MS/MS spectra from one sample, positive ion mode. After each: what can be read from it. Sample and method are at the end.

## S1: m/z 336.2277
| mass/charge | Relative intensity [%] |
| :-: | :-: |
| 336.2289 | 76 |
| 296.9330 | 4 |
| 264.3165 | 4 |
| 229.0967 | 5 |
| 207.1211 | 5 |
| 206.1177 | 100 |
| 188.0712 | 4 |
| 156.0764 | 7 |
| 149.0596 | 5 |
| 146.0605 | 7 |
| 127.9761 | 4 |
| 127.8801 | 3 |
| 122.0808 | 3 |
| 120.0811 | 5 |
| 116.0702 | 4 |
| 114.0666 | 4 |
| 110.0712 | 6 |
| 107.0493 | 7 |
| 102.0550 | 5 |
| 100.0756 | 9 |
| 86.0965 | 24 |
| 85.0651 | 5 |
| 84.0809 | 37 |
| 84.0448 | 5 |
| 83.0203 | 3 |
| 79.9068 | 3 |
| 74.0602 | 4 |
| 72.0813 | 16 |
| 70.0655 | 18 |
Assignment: Ion C18H30N3O3+, likely [M+H]+ of C18H29N3O3; structure open. Eluted at 1.2 min.
Possible structures for C18H29N3O3 [M+H]+ (probability): CC(=O)NCCCCNCCCNC(=O)CCc1ccc(O)cc1 (in silico), p=0.15; CC(=O)NCCCNCCCCNC(=O)CCc1ccc(O)cc1 (in silico), p=0.03; other, p=0.82
Fragment ions: 70.0655: C4H8N+; 72.0813: C4H10N+; 84.0448: C4H6NO+; 84.0809: C5H10N+; 85.0651: C5H9O+; 86.0965: C5H12N+; 100.0756: C5H10NO+; 102.0550: C4H8NO2+; 107.0493: C7H7O+; 110.0712: C5H8N3+; 114.0666: C4H8N3O+; 116.0702: C5H10NO2+; 120.0811: C8H10N+; 146.0605: C9H8NO+; 149.0596: C9H9O2+; 156.0764: C6H10N3O2+; 206.1177: C12H16NO2+; 336.2289: C18H30N3O3+ precursor

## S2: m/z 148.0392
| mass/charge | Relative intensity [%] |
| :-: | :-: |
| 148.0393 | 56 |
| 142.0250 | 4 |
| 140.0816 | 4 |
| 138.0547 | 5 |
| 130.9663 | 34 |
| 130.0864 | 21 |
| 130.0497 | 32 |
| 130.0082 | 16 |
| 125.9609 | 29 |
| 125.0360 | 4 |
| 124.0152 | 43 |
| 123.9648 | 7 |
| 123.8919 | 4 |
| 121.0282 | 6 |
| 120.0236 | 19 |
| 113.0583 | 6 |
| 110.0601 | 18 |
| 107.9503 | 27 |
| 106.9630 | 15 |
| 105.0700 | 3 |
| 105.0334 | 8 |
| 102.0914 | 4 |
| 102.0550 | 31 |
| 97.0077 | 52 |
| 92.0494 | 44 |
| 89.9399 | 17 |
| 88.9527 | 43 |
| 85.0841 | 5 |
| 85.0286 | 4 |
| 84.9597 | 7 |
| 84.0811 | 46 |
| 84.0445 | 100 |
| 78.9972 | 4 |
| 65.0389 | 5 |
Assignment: Best ion formula, uncertain: C8H6NO2+. Much of the strong signal is not assigned to this ion. Eluted at 1.5 min.

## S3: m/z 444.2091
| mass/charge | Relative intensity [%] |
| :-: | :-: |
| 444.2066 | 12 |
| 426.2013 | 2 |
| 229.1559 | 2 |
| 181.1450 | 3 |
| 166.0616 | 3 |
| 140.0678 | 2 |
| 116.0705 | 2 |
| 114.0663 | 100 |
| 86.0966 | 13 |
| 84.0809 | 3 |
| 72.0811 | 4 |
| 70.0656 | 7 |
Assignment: Small ions: 114.0663 C4H8N3O+, 86.0966 C5H12N+, 70.0656 C4H8N+. Ranked ion formulas (unconfirmed): C18H30N5O8+ (74% of fragment height). Eluted at 1.8 min.

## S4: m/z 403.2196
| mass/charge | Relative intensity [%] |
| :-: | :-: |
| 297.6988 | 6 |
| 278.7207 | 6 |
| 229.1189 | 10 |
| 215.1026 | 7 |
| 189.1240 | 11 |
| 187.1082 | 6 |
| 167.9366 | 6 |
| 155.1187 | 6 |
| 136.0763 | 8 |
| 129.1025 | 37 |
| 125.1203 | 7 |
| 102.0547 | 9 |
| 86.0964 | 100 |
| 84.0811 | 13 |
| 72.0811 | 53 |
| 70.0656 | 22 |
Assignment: Best ion formula, uncertain: C17H31N4O7+. Eluted at 1.8 min.
Fragment ions: 70.0656: C4H8N+; 72.0811: C4H10N+; 84.0811: C5H10N+; 86.0964: C5H12N+; 102.0547: C4H8NO2+; 129.1025: C6H13N2O+; 136.0763: C8H10NO+; 155.1187: C8H15N2O+; 187.1082: C8H15N2O3+; 189.1240: C8H17N2O3+; 215.1026: C9H15N2O4+; 229.1189: C10H17N2O4+

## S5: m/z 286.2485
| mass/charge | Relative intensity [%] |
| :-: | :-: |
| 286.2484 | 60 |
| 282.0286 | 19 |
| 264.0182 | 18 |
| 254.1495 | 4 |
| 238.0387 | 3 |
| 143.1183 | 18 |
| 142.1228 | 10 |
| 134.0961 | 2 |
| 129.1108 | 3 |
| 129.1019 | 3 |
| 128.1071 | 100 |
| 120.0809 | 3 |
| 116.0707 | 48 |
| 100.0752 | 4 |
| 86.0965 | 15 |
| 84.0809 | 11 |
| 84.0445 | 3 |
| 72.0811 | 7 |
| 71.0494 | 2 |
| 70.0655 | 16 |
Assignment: Ion C15H32N3O2+, likely [M+H]+ of C15H31N3O2; structure open. Eluted at 1.9 min.
Possible structures for C15H31N3O2 [M+H]+ (probability): CCCC(=O)NCCCCNCCCNC(=O)CCC (in silico), p=0.09; CC(C)C(=O)NCCCCNCCCNC(=O)C(C)C (in silico), p=0.06; other, p=0.85
Fragment ions: 70.0655: C4H8N+; 72.0811: C4H10N+; 84.0809: C5H10N+; 86.0965: C5H12N+; 116.0707: C5H10NO2+; 128.1071: C7H14NO+; 142.1228: C8H16NO+; 143.1183: C7H15N2O+; 286.2484: C15H32N3O2+ precursor

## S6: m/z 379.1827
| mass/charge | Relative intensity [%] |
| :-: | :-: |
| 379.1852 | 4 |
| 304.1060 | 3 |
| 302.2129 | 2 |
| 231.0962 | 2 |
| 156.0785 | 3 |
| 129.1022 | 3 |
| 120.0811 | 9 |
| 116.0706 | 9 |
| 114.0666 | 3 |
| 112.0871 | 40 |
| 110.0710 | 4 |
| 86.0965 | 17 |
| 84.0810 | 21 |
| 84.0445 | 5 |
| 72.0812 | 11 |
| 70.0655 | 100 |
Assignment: Small ions: 120.0811 C8H10N+, 116.0706 C5H10NO2+, 112.0871 C5H10N3+, 86.0965 C5H12N+, 84.0810 C5H10N+, 72.0812 C4H10N+, 70.0655 C4H8N+. Ranked ion formulas (unconfirmed): C14H27N4O8+ (88% of fragment height). Eluted at 2.0 min.

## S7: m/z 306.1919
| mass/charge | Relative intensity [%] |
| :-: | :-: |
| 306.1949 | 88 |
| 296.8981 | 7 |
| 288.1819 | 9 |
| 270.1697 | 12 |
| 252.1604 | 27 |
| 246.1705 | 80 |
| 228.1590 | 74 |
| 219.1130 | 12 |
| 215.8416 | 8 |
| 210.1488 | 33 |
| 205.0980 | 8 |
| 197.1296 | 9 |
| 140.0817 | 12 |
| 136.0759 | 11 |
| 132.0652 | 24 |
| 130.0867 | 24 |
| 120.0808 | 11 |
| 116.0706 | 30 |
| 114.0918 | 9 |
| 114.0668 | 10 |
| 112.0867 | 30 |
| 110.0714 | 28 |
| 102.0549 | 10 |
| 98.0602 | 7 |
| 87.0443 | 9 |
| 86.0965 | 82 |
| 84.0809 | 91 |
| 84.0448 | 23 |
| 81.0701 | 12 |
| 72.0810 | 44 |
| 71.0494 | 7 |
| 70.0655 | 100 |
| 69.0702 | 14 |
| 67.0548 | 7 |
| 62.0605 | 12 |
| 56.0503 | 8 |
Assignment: Mass differences fit 3 H2O to 252.1604, C2H4O2 to 246.1705. Ranked ion formulas (unconfirmed): C14H28NO6+ (85% of fragment height). The first would be C14H27NO6 as [M+H]+. Under C14H28NO6+: peaks explained: 288.1819 C14H26NO5+, 270.1697 C14H24NO4+, 252.1604 C14H22NO3+, 246.1705 C12H24NO4+, 228.1590 C12H22NO3+, 210.1488 C12H20NO2+, 136.0759 C8H10NO+, 132.0652 C5H10NO3+, 130.0867 C6H12NO2+, 120.0808 C8H10N+, 116.0706 C5H10NO2+, 102.0549 C4H8NO2+, 98.0602 C5H8NO+, 87.0443 C4H7O2+, 86.0965 C5H12N+, 84.0809 C5H10N+, 84.0448 C4H6NO+, 81.0701 C6H9+, 72.0810 C4H10N+, 71.0494 C4H7O+, 70.0655 C4H8N+, 69.0702 C5H9+, 67.0548 C5H7+, 62.0605 C2H8NO+, 56.0503 C3H6N+. Eluted at 2.2 min.

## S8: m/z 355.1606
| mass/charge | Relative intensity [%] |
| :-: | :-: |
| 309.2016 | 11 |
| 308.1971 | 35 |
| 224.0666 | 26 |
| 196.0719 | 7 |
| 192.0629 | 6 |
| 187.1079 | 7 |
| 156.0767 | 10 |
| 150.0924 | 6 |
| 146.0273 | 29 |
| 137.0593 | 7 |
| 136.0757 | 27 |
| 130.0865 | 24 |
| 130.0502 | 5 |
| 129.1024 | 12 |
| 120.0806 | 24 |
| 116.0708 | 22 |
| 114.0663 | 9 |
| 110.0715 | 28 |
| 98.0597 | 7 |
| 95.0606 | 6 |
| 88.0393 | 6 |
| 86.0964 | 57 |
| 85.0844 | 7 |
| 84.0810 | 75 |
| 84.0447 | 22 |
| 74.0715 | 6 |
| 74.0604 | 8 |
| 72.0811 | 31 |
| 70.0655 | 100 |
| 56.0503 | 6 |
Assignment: Small ions: 156.0767 C6H10N3O2+, 136.0757 C8H10NO+, 130.0865 C6H12NO2+, 130.0502 C5H8NO3+, 129.1024 C6H13N2O+, 120.0806 C8H10N+, 116.0708 C5H10NO2+, 114.0663 C4H8N3O+, 110.0715 C5H8N3+, 95.0606 C5H7N2+, 88.0393 C3H6NO2+, 86.0964 C5H12N+, 84.0810 C5H10N+, 84.0447 C4H6NO+, 74.0715 C2H8N3+, 74.0604 C3H8NO+, 72.0811 C4H10N+, 70.0655 C4H8N+, 56.0503 C3H6N+. Ranked ion formulas (unconfirmed): C15H23N4O6+ (85% of fragment height). Eluted at 2.2 min.

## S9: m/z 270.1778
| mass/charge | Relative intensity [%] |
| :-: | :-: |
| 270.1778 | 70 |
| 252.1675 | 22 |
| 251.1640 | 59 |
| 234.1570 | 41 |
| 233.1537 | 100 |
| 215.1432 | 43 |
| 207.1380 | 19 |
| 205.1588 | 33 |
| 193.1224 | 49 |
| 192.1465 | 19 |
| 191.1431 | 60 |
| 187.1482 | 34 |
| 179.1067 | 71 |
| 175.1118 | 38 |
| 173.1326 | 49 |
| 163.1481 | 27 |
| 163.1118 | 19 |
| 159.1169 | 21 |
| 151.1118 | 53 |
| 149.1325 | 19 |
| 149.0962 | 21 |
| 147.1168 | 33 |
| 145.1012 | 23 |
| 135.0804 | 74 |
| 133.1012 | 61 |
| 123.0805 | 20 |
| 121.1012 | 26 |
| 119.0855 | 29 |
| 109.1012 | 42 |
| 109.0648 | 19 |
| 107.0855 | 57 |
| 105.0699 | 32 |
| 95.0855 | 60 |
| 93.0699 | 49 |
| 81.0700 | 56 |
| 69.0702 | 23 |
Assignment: Ion C15H25O4+, likely [M+H]+ of C15H24O4; structure open. What was isolated is the M+1 isotope of that ion. Eluted at 2.3 min.

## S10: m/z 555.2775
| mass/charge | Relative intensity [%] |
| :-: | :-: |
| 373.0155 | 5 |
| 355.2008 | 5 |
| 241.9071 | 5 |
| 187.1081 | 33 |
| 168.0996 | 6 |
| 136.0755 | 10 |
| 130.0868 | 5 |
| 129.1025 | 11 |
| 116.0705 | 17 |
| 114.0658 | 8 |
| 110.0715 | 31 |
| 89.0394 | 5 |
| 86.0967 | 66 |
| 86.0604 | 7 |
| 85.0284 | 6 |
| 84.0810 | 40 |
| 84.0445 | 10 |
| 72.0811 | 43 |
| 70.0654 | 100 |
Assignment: Small ions: 130.0868 C6H12NO2+, 129.1025 C6H13N2O+, 116.0705 C5H10NO2+, 114.0658 C4H8N3O+, 110.0715 C5H8N3+, 89.0394 C7H5+, 86.0967 C5H12N+, 86.0604 C4H8NO+, 85.0284 C4H5O2+, 84.0810 C5H10N+, 84.0445 C4H6NO+, 72.0811 C4H10N+, 70.0654 C4H8N+. Eluted at 2.6 min.

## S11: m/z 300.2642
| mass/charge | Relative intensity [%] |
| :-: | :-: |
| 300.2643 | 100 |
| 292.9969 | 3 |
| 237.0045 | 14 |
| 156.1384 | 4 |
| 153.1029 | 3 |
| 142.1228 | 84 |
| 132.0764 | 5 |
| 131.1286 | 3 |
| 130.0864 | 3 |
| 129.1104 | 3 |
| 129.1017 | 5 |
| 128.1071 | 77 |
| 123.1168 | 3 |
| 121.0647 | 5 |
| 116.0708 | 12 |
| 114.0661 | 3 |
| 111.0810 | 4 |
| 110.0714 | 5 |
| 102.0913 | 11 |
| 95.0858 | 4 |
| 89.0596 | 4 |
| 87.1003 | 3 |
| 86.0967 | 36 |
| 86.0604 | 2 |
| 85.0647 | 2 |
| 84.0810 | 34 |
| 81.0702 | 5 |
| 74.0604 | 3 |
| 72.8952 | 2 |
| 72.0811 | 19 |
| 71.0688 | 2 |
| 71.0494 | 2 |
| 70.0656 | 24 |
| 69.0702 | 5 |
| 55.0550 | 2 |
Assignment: Best ion formula, uncertain: C16H34N3O2+. A better scan would help confirm this. Eluted at 2.6 min.
Fragment ions: 69.0702: C5H9+; 70.0656: C4H8N+; 72.0811: C4H10N+; 81.0702: C6H9+; 84.0810: C5H10N+; 86.0967: C5H12N+; 95.0858: C7H11+; 102.0913: C5H12NO+; 110.0714: C5H8N3+; 111.0810: C7H11O+; 116.0708: C5H10NO2+; 121.0647: C8H9O+; 128.1071: C7H14NO+; 129.1017: C6H13N2O+; 130.0864: C6H12NO2+; 132.0764: C4H10N3O2+; 142.1228: C8H16NO+; 156.1384: C9H18NO+; 300.2643: C16H34N3O2+ precursor

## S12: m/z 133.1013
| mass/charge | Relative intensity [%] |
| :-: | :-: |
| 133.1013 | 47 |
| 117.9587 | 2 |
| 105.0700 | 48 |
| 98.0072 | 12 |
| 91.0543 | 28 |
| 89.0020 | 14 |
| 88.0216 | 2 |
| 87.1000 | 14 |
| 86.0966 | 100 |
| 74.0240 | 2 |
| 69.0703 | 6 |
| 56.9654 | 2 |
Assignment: Mass differences fit C2H4 to 105.0700, C3H6 to 91.0543. Small ions: 105.0700 C8H9+, 91.0543 C7H7+. Eluted at 2.7 min.

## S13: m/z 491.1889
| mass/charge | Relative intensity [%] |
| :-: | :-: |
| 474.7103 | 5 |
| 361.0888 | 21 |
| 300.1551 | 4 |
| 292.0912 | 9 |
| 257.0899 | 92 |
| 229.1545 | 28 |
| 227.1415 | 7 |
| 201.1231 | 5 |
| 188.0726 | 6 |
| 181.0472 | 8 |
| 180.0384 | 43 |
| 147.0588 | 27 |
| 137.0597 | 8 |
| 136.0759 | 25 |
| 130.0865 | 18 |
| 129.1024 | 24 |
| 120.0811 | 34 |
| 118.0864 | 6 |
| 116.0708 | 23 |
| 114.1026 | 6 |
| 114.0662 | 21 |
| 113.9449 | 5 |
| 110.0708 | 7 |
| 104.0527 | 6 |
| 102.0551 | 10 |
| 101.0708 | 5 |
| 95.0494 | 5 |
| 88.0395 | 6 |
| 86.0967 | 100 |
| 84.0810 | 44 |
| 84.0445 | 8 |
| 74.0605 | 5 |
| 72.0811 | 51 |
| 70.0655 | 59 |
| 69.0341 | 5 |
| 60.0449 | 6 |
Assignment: Ion C24H28N4NaO6+, likely [2M+Na]+ of C12H14N2O3; structure open. Another ion of the same compound would help confirm this. Eluted at 2.9 min.
Fragment ions: 60.0449: C2H6NO+; 69.0341: C4H5O+; 70.0655: C4H8N+; 72.0811: C4H10N+; 74.0605: C3H8NO+; 84.0445: C4H6NO+; 84.0810: C5H10N+; 86.0967: C5H12N+; 88.0395: C3H6NO2+; 95.0494: C6H7O+; 101.0708: C4H9N2O+; 102.0551: C4H8NO2+; 110.0708: C5H8N3+; 114.0662: C4H8N3O+; 114.1026: C5H12N3+; 116.0708: C5H10NO2+; 118.0864: C5H12NO2+; 120.0811: C8H10N+; 129.1024: C6H13N2O+; 130.0865: C6H12NO2+; 136.0759: C8H10NO+; 137.0597: C8H9O2+; 180.0384: C5H7N3NaO3+; 181.0472: C7H10NaO4+; 201.1231: C9H17N2O3+; 227.1415: C14H20NaO+; 229.1545: C11H21N2O3+; 257.0899: C12H14N2NaO3+; 292.0912: C11H15N3NaO5+; 300.1551: C13H22N3O5+

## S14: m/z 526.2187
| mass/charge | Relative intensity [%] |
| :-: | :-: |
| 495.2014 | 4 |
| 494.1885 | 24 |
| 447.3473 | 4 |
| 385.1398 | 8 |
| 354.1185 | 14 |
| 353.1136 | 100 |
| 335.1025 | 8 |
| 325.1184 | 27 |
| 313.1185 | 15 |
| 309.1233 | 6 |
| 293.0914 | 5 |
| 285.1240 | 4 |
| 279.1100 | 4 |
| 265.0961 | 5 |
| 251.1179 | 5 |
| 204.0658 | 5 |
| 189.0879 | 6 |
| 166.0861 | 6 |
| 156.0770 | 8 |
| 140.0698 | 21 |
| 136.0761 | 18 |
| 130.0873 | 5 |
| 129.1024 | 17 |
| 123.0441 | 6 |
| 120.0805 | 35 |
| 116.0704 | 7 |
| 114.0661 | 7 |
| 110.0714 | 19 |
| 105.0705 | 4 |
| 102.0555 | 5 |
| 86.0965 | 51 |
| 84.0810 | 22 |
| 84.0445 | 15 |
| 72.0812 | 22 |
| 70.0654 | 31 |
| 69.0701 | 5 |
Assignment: Small ions: 156.0770 C6H10N3O2+, 136.0761 C8H10NO+, 129.1024 C6H13N2O+, 123.0441 C7H7O2+, 120.0805 C8H10N+, 116.0704 C5H10NO2+, 114.0661 C4H8N3O+, 110.0714 C5H8N3+, 86.0965 C5H12N+, 84.0810 C5H10N+, 84.0445 C4H6NO+, 72.0812 C4H10N+, 70.0654 C4H8N+, 69.0701 C5H9+. Ranked ion formulas (unconfirmed): C27H32N3O8+ (90% of fragment height). Eluted at 3.3 min.

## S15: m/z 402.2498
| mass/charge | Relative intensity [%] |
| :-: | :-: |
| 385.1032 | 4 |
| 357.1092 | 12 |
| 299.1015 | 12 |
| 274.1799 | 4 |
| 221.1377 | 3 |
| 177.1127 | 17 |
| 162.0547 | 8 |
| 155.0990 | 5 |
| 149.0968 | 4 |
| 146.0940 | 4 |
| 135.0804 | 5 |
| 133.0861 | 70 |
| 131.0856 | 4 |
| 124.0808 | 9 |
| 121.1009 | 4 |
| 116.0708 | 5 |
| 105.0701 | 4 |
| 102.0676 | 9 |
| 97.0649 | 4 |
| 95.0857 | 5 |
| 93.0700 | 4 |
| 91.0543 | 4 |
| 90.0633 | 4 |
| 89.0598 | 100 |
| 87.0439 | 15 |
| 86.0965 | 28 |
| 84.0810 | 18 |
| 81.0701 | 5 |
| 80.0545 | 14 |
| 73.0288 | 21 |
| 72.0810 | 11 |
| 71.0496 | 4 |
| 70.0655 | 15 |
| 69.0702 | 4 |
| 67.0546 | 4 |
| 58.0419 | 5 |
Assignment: Small ions: 133.0861 C6H13O3+, 89.0598 C4H9O2+, 87.0439 C4H7O2+, 86.0965 C5H12N+, 84.0810 C5H10N+, 73.0288 C3H5O2+, 72.0810 C4H10N+, 70.0655 C4H8N+. Ranked ion formulas (unconfirmed): C20H36NO7+ (80% of fragment height). Eluted at 3.3 min.

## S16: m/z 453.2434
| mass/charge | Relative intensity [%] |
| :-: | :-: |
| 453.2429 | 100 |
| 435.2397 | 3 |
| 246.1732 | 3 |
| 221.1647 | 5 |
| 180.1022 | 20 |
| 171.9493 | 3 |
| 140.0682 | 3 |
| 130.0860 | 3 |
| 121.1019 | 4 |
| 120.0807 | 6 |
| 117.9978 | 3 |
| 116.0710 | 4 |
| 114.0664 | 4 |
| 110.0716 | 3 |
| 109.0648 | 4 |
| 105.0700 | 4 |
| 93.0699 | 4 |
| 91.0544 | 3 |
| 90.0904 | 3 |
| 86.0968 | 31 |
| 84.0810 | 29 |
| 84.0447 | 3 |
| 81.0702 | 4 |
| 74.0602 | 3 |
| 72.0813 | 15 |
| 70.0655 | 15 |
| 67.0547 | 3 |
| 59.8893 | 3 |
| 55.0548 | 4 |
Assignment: Small ions: 121.1019 C9H13+, 120.0807 C8H10N+, 116.0710 C5H10NO2+, 114.0664 C4H8N3O+, 109.0648 C7H9O+, 105.0700 C8H9+, 93.0699 C7H9+, 91.0544 C7H7+, 86.0968 C5H12N+, 84.0810 C5H10N+, 84.0447 C4H6NO+, 81.0702 C6H9+, 74.0602 C3H8NO+, 72.0813 C4H10N+, 70.0655 C4H8N+, 67.0547 C5H7+, 55.0548 C4H7+. Eluted at 3.3 min.
